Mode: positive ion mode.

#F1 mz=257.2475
{"data": [[83.0455, 2], [85.1003, 2, "C6H13+ (C10H20O2 lost)"], [87.0820, 2, "C5H11O+ (C11H22O lost)"], [89.0609, 2], [93.0691, 3, "C7H9+ (C9H24O2 lost)"], [97.0654, 3, "C6H9O+ (C10H24O lost)"], [97.0996, 2, "C7H13+ (C9H20O2 lost)"], [103.0747, 11, "C5H11O2+ (C11H22 lost)"], [109.1014, 3, "C8H13+ (C8H20O2 lost)"], [111.0789, 3, "C7H11O+ (C9H22O lost)"], [121.0878, 2], [123.1149, 2, "C9H15+ (C7H18O2 lost)"], [127.1009, 2], [131.1062, 3, "C7H15O2+ (C9H18 lost)"], [144.1065, 2], [158.1173, 2], [173.1564, 3], [195.1517, 2], [228.1880, 3], [235.8784, 2], [239.2383, 2, "C16H31O+ (H2O lost)"], [257.2471, 100, "C16H33O2+ precursor"]]}
What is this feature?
Likely formula C16H32O2 ([M+H]+, ion C16H33O2+). (p = 0.85). Retention time: 7.6 min.
Candidates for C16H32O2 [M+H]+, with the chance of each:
- Methyl pentadecanoate, CCCCCCCCCCCCCCC(=O)OC 0.24
- Palmitic acid, CCCCCCCCCCCCCCCC(=O)O 0.05
- 9,13-dimethyltetradecanoic acid, CC(C)CCCC(C)CCCCCCCC(=O)O 0.04
- Ethyl myristate, CCCCCCCCCCCCCC(=O)OCC 0.03
- something else 0.64

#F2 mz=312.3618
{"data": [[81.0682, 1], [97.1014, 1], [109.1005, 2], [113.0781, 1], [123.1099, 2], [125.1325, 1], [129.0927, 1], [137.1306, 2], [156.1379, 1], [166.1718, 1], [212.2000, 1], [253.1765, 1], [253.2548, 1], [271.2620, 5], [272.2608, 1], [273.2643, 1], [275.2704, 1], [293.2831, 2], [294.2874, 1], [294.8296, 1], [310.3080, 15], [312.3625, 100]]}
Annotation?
Low-mass fragments fit 97.1014 C7H13+. Retention time: 7.8 min.

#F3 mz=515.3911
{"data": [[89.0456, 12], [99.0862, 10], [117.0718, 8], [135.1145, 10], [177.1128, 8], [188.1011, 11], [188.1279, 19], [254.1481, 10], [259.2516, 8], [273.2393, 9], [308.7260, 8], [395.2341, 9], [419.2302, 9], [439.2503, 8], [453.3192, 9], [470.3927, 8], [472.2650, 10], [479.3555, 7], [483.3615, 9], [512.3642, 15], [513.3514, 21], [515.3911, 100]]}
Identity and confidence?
Ion formula C27H56NaO7+; adduct and structure open. This ion alone may not settle the call. Retention time: 7.7 min.

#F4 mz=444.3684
{"data": [[90.0546, 10, "C3H8NO2+"], [113.9645, 10], [121.0997, 7, "C9H13+"], [125.0975, 11, "C8H13O+"], [149.1348, 23], [188.1283, 100, "C9H18NO3+"], [189.1315, 7], [192.1317, 8], [199.1475, 16, "C15H19+"], [203.1769, 9, "C15H23+"], [206.1391, 28, "C9H20NO4+"], [207.1494, 8], [207.2008, 9], [215.1976, 12], [301.2243, 15], [346.1174, 8], [409.3497, 9], [425.3933, 9], [426.3668, 18], [442.3225, 10], [442.3777, 13], [444.3679, 84, "C25H50NO5+ precursor"]]}
Annotation?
Best ion formula, uncertain: C25H50NO5+. (p = 0.71). Retention time: 7.6 min.

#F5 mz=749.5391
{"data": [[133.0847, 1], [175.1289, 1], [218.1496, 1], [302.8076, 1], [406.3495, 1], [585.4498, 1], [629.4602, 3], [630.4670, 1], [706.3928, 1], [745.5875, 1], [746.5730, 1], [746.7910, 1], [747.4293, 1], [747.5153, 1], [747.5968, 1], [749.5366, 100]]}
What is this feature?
Best ion formula, uncertain: C38H78NaO12+. This ion alone may not settle the call. Retention time: 7.8 min.

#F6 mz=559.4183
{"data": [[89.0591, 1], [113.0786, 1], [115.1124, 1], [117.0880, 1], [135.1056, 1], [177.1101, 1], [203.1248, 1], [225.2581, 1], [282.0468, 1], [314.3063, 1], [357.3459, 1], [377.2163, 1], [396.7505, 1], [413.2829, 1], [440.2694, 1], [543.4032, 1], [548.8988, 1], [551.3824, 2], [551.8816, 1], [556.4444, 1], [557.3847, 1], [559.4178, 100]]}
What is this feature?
Ion formula C29H60NaO8+; adduct and structure open. This ion alone may not settle the call. Retention time: 7.7 min.

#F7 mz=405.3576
{"data": [[85.1005, 3, "C6H13+"], [89.0601, 13], [99.1157, 4, "C7H15+"], [113.1314, 7, "C8H17+"], [117.0946, 2], [133.0858, 25], [177.1113, 19], [195.0889, 2], [195.1223, 55, "C8H19O5+"], [195.1663, 4], [196.1246, 3], [209.0268, 3], [211.2331, 5], [220.1651, 3], [231.1221, 3], [255.2811, 3], [299.2934, 4, "C19H39O2+ (C4H10O3 lost)"], [318.3066, 2], [360.3447, 3], [361.3214, 3], [403.2803, 2], [405.3575, 100, "C23H49O5+ precursor"]]}
Which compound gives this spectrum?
[M+H]+ of C23H48O5; a weak lead is 2-[2-[2-(2-pentadecoxyethoxy)ethoxy]ethoxy]ethanol, CCCCCCCCCCCCCCCOCCOCCOCCOCCO or something close to it. (p = 0.62). Retention time: 7.7 min.
Candidates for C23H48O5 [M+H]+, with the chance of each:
- 2-[2-[2-(2-pentadecoxyethoxy)ethoxy]ethoxy]ethanol, CCCCCCCCCCCCCCCOCCOCCOCCOCCO 0.62
- something else 0.38

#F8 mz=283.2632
{"data": [[97.0629, 12, "C6H9O+ (C12H26O lost)"], [109.1003, 14, "C8H13+ (C10H22O2 lost)"], [115.0811, 15], [121.1024, 10, "C9H13+ (C9H22O2 lost)"], [125.0990, 19], [135.1184, 21, "C10H15+ (C8H20O2 lost)"], [157.1237, 28, "C9H17O2+ (C9H18 lost)"], [163.1516, 13], [167.1430, 14, "C11H19O+ (C7H16O lost)"], [171.1391, 22, "C10H19O2+ (C8H16 lost)"], [177.1643, 25], [181.1584, 23, "C12H21O+ (C6H14O lost)"], [186.1621, 9], [191.1787, 17], [195.1744, 9, "C13H23O+ (C5H12O lost)"], [205.1908, 9], [209.1874, 16, "C14H25O+ (C4H10O lost)"], [213.1810, 11], [247.2439, 69, "C18H31+ (2 H2O lost)"], [265.2533, 100, "C18H33O+ (H2O lost)"], [266.2549, 42], [283.2643, 67, "C18H35O2+ precursor"]]}
What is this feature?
Likely formula C18H34O2 ([M+H]+, ion C18H35O2+). (p = 0.81). Retention time: 7.8 min.

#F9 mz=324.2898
{"data": [[98.9811, 11], [109.1021, 18, "C8H13+"], [150.1346, 14], [167.1412, 17, "C11H19O+ (C9H19NO lost)"], [171.1365, 23, "C10H19O2+ (C10H19N lost)"], [181.1409, 13], [182.1574, 12], [191.1798, 17, "C14H23+ (C6H15NO2 lost)"], [192.1870, 11], [195.1722, 25, "C13H23O+ (C7H15NO lost)"], [199.1704, 16, "C12H23O2+ (C8H15N lost)"], [213.1880, 20], [227.2036, 28], [241.2099, 14], [247.2402, 54, "C18H31+ (C2H7NO2 lost)"], [248.2446, 11], [265.2507, 90, "C18H33O+ (C2H5NO lost)"], [266.1764, 12], [266.2053, 11], [266.2561, 50], [283.2640, 100, "C18H35O2+ (C2H3N lost)"], [285.2716, 11]]}
Identity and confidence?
Best ion formula, uncertain: C20H38NO2+. (p = 0.83). Retention time: 7.8 min.

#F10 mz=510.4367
{"data": [[87.0439, 2], [89.0596, 15], [133.0861, 14], [134.0880, 2], [169.2151, 2], [177.1118, 8], [178.1144, 3], [211.2453, 2], [217.1086, 2], [221.1365, 2], [239.1493, 4], [283.1755, 13, "C12H27O7+"], [299.2982, 3], [343.3234, 4], [381.3462, 2], [395.2225, 2], [402.2136, 2], [493.4096, 100, "C27H57O7+ (NH3 lost)"], [494.4117, 28], [495.4138, 7], [508.5804, 17], [510.4374, 64, "C27H60NO7+ precursor"]]}
What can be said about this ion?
[M+NH4]+ of C27H56O7; a weak lead is CCCCCCCCCCCCCCCOCCOCCOCCOCCOCCOCCO or something close to it. (p = 0.61). Retention time: 7.7 min.
Candidates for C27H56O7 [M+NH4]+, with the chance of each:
- CCCCCCCCCCCCCCCOCCOCCOCCOCCOCCOCCO 0.61
- something else 0.39

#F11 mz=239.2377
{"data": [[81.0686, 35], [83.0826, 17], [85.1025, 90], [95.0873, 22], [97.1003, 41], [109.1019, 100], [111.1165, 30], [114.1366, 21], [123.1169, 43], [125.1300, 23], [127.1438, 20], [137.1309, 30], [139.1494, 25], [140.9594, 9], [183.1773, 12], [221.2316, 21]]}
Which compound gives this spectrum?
Candidate ion formulas, none certain: C16H31O+ 0.75. If C16H31O+: peaks explained: 139.1494 C10H19+, 137.1309 C10H17+, 123.1169 C9H15+, 111.1165 C8H15+, 109.1019 C8H13+, 97.1003 C7H13+, 95.0873 C7H11+, 85.1025 C6H13+, 81.0686 C6H9+. Retention time: 7.6 min.

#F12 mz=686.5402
{"data": [[89.0590, 3, "C4H9O2+"], [99.1171, 1, "C7H15+"], [111.1175, 1, "C8H15+"], [117.0913, 1, "C6H13O2+"], [133.0854, 8, "C6H13O3+"], [134.0871, 1], [171.1758, 1, "C11H23O+"], [177.1114, 6, "C8H17O4+"], [221.1375, 2, "C10H21O5+"], [228.1152, 1], [259.2256, 1, "C15H31O3+"], [265.1628, 1, "C12H25O6+"], [287.2725, 1, "C21H35+"], [309.1823, 1, "C21H25O2+"], [371.2320, 1], [625.4881, 2, "C33H69O10+ (C2H7NO lost)"], [650.4125, 2], [669.5121, 10, "C35H73O11+ (NH3 lost)"], [670.5223, 6], [683.4620, 1], [684.4274, 2], [686.5409, 100, "C35H76NO11+ precursor"]]}
Annotation?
Best ion formula, uncertain: C35H76NO11+. (p = 0.70). Retention time: 7.6 min.
Candidates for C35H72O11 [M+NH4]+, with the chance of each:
- CCCCCCCCCCCCCCCOCCOCCOCCOCCOCCOCCOCCOCCOCCOCCO 0.20
- something else 0.80

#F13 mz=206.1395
{"data": [[76.0789, 5], [85.0625, 5], [165.9725, 4], [170.1172, 4, "C9H16NO2+ (2 H2O lost)"], [188.1269, 14, "C9H18NO3+ (H2O lost)"], [189.1363, 5], [206.1403, 100, "C9H20NO4+ precursor"]]}
Best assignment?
[M+H]+ of C9H19NO4; a weak lead is Dexpanthenol, CC(C)(CO)C(O)C(=O)NCCCO or something close to it. (p = 0.61). Retention time: 7.5 min.
Candidates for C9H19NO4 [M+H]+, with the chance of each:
- Dexpanthenol, CC(C)(CO)C(O)C(=O)NCCCO 0.32
- CC(O)CNC(=O)C(O)C(C)(C)CO (in silico) 0.04
- 2,4-dihydroxy-N-(3-hydroxypropyl)-2,3-dimethylbutanamide, CC(CO)C(C)(O)C(=O)NCCCO 0.04
- something else 0.60

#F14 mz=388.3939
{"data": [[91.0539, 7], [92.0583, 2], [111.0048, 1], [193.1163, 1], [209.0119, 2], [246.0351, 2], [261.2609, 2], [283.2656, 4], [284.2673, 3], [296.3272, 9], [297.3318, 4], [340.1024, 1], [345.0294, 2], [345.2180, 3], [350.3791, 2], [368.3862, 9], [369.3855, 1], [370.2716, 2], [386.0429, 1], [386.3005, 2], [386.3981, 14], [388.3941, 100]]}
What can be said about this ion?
Best ion formula, uncertain: C27H50N+. Retention time: 7.7 min.

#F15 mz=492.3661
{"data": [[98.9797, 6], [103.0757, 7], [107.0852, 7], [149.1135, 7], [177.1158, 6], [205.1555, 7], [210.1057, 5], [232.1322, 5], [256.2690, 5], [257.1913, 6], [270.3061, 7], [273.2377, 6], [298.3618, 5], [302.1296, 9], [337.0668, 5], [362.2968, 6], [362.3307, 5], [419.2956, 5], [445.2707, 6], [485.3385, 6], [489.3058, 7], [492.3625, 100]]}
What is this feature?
Ion formula C27H51NNaO5+; adduct and structure open. This ion alone may not settle the call. Retention time: 7.8 min.

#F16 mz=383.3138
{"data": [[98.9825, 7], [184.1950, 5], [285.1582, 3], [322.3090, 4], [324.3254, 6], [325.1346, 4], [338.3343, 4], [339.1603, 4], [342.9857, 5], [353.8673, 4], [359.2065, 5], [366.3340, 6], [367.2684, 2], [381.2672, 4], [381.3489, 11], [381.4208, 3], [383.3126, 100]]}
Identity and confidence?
Ion formula C21H44NaO4+; adduct and structure open. This ion alone may not settle the call. Retention time: 7.8 min.

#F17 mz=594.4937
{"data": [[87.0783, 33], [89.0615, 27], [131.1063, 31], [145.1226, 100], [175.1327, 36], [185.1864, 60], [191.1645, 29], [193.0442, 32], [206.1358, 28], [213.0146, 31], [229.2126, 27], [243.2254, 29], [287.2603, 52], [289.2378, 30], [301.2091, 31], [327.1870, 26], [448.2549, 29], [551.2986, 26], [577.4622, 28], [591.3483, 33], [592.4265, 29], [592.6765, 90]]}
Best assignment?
Ion formula C32H68NO8+; adduct and structure open. A better scan would help confirm this. Retention time: 7.5 min.

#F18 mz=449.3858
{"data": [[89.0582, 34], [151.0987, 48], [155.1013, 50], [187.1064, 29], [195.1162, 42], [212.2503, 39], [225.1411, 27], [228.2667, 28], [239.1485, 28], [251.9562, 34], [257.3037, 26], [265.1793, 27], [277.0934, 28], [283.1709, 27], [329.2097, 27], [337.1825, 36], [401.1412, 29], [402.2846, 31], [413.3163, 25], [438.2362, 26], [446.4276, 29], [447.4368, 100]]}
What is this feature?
Best ion formula, uncertain: C25H53O6+. A better scan would help confirm this. Much of the strong signal is not assigned to this ion. Retention time: 7.7 min.

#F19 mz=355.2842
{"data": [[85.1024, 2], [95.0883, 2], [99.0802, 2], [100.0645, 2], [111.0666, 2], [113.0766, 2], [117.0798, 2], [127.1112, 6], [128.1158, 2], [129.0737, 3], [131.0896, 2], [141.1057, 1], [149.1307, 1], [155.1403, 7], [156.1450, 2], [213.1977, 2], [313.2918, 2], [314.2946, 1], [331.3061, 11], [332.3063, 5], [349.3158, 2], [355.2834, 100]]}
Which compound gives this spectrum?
Low-mass fragments fit 85.1024 C6H13+. Retention time: 7.6 min.

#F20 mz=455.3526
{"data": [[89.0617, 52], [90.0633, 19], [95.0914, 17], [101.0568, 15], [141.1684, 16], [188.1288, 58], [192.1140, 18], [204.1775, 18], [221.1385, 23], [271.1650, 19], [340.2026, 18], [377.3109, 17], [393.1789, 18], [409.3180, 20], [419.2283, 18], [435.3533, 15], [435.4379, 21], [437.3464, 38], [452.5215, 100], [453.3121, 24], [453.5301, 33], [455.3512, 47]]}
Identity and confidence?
Best ion formula, uncertain: C30H47O3+. A better scan would help confirm this. Much of the strong signal is not assigned to this ion. Retention time: 7.5 min.

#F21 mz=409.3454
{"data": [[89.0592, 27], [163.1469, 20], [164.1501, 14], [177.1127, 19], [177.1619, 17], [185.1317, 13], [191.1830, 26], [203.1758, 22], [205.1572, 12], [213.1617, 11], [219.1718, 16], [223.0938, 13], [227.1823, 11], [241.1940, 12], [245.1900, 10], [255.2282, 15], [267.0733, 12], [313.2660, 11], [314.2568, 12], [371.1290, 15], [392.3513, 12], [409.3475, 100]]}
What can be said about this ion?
Best ion formula, uncertain: C29H45O+. A better scan would help confirm this. Retention time: 7.8 min.

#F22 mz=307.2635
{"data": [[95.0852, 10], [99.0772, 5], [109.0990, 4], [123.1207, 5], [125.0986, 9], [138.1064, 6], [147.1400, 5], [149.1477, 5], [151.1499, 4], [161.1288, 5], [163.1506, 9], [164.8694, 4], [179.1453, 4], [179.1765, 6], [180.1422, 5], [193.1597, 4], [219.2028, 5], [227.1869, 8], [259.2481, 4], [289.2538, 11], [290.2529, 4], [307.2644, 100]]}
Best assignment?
Ion formula C20H35O2+; adduct and structure open. Retention time: 7.6 min.

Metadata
Sample origin: Homo sapiens
Instrument: maXis
Preparation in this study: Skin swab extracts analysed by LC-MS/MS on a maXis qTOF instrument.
Sample: material: skin swab extract
Study: skin swabs
Keywords: skin swabs, lesions
